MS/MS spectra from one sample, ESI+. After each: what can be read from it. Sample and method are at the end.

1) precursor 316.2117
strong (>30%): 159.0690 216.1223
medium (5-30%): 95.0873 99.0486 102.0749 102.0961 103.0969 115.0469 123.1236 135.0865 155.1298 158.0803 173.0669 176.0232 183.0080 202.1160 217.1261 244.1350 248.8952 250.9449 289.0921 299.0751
Ion formula probably C16H30NO5+. Retention 87 s.

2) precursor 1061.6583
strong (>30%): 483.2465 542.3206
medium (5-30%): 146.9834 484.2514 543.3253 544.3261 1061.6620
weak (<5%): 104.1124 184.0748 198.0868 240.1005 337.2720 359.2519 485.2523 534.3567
Ion formula probably C52H100N2NaO14P2+. Much of the strong signal is not assigned to this ion. Retention 345 s.

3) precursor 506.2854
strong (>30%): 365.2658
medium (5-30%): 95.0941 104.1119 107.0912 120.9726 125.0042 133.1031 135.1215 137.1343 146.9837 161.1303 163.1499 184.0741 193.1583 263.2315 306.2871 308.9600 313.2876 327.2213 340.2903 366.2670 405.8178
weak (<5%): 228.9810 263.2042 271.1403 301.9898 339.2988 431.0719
Ion formula probably C24H45NO8P+. Retention 360 s.

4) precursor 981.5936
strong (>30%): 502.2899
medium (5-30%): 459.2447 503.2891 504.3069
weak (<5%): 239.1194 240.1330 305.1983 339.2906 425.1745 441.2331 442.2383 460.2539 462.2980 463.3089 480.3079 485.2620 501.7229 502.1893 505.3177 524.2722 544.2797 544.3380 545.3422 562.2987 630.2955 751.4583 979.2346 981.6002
Likely the lipid LPE 18:1 (C23H46NO7P, [2M+Na]+). This ion alone may not settle the call. Retention 368 s.

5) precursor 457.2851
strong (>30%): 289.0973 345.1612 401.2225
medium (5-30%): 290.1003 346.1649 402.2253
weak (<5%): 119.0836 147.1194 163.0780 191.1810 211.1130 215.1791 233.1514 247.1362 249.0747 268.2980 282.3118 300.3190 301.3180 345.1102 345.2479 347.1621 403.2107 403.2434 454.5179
Tentative formulas, best first: C30H37N2O2+, score 0.26. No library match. Retention 483 s.

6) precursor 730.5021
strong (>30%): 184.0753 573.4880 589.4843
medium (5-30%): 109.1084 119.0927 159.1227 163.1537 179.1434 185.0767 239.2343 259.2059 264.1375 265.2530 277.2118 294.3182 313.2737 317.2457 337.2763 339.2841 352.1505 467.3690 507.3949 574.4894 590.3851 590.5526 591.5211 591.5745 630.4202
Mass differences fit C2H8NO4P to 589.4843. Fragments: 589.4843 C37H65O5+, 573.4880 C37H65O4+. Ion formula probably C39H73NO9P+. Class: Glycerophospholipids. Retention 491 s.

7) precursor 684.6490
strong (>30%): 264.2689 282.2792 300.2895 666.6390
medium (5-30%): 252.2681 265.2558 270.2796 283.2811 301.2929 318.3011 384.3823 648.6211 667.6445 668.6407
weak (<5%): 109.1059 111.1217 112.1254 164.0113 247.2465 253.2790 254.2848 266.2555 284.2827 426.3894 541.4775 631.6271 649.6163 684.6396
Tentatively the lipid Cer 42:0;O4 (C42H85NO5, [M+H]+). Retention 534 s.

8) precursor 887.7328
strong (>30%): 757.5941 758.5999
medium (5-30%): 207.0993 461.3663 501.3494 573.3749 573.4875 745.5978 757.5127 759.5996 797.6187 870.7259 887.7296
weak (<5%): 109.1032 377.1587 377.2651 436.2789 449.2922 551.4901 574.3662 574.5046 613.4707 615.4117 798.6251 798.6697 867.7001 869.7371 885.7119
Fragment formulas: 757.5941 C45H82NaO7+, 745.5978 C44H82NaO7+, 207.0993 C10H16NaO3+. Ion formula probably C53H100NaO8+. Retention 627 s.

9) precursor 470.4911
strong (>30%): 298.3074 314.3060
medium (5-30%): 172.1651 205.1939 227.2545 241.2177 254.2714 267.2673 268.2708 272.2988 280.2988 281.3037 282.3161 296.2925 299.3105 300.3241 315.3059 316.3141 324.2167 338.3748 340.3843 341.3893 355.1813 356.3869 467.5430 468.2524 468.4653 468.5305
Peaks explained: 314.3060 C19H40NO2+, 282.3161 C19H40N+, 241.2177 C15H29O2+. Ion formula probably C30H64NO2+. Much of the strong signal is not assigned to this ion. Retention 662 s.

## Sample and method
Organism: Trachymyrmex septentrionalis
Instrument: impact
Treatment: Trichoderma sp. JKS1879
Extract: dichloromethane-methanol 2:1
Material: ant
Study: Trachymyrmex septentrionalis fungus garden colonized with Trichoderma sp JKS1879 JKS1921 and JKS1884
Tags: Fungus garden, Trichoderma
